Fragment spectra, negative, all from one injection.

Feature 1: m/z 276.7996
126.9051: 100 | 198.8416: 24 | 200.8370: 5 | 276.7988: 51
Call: Likely inorganic or metal-containing ion. This scan alone may not settle the call. Confidence 0.78. Observed at 0.8 min.

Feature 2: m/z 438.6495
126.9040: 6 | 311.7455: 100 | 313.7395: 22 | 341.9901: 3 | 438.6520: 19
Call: Likely inorganic or metal-containing ion. This scan alone may not settle the call. Confidence 0.78. Observed at 0.8 min.

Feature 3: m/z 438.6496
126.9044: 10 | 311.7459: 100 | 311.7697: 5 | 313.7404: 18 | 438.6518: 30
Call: Likely inorganic or metal-containing ion. This scan alone may not settle the call. Confidence 0.78. Observed at 0.8 min.

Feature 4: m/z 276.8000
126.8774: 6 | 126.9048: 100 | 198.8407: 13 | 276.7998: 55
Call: Likely inorganic or metal-containing ion. This scan alone may not settle the call. Confidence 0.78. Observed at 0.9 min.

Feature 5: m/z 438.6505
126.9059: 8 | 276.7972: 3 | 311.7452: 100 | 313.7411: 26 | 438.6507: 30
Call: Likely inorganic or metal-containing ion. This scan alone may not settle the call. Confidence 0.76. Observed at 0.9 min.

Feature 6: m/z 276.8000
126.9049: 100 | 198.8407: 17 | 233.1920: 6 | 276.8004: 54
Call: Likely inorganic or metal-containing ion. This scan alone may not settle the call. Confidence 0.78. Observed at 0.9 min.

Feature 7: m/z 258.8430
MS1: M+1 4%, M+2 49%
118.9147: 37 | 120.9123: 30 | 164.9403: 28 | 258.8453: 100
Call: Likely inorganic or metal-containing ion. This scan alone may not settle the call. Confidence 0.78. Observed at 1.1 min.

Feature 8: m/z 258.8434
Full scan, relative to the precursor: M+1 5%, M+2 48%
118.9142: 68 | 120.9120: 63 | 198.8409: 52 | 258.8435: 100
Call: Likely inorganic or metal-containing ion. This scan alone may not settle the call. Confidence 0.78. Observed at 1.1 min.

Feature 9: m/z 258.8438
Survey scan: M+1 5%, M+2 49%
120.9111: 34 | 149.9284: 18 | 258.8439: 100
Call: Likely inorganic or metal-containing ion. This scan alone may not settle the call. Confidence 0.78. Observed at 1.1 min.

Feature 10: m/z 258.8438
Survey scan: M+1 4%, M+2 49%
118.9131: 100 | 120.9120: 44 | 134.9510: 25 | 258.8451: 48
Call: Likely inorganic or metal-containing ion. This scan alone may not settle the call. Confidence 0.78. Observed at 1.2 min.

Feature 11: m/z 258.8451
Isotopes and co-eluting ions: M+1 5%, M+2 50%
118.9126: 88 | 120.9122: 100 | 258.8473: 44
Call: Likely inorganic or metal-containing ion. Confidence 0.80. Observed at 1.3 min.

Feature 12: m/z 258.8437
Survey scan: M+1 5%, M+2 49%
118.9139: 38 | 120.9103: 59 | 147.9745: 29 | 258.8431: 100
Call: Likely inorganic or metal-containing ion. This scan alone may not settle the call. Confidence 0.78. Observed at 1.3 min.

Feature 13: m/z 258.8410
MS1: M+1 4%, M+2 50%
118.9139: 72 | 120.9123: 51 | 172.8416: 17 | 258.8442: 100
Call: Likely inorganic or metal-containing ion. Confidence 0.80. Observed at 1.5 min.

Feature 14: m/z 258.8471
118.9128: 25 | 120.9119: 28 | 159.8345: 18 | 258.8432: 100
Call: Likely inorganic or metal-containing ion. Confidence 0.80. Observed at 1.6 min.

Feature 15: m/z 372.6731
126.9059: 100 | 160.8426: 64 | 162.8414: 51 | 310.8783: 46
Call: Likely inorganic or metal-containing ion. This scan alone may not settle the call. Confidence 0.78. Observed at 5.1 min.

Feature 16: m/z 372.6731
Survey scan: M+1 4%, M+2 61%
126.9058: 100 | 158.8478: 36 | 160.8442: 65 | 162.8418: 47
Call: Likely inorganic or metal-containing ion. This scan alone may not settle the call. Confidence 0.78. Observed at 5.2 min.

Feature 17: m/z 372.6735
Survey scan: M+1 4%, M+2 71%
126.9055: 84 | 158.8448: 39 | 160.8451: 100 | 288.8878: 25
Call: Likely inorganic or metal-containing ion. This scan alone may not settle the call. Confidence 0.78. Observed at 5.2 min.

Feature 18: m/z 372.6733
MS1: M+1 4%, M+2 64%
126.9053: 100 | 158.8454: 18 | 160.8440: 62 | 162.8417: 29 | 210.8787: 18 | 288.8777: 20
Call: Likely inorganic or metal-containing ion. This scan alone may not settle the call. Confidence 0.78. Observed at 5.3 min.

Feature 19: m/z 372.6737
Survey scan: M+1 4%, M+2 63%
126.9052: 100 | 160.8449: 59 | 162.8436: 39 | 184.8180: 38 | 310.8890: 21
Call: Likely inorganic or metal-containing ion. This scan alone may not settle the call. Confidence 0.78. Observed at 5.3 min.

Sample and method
Sample origin: Asparagopsis taxiformis
Instrument: Bruker timsTOF
Run details: sampling year: 2023; material: gametophyte thalli; time: Winter; site: Shikmona; fractiontype: B'; chromatography: Reversed phase; Phenomenex Kinetex C18 (50 x 2.1mm,1.7um)
Project: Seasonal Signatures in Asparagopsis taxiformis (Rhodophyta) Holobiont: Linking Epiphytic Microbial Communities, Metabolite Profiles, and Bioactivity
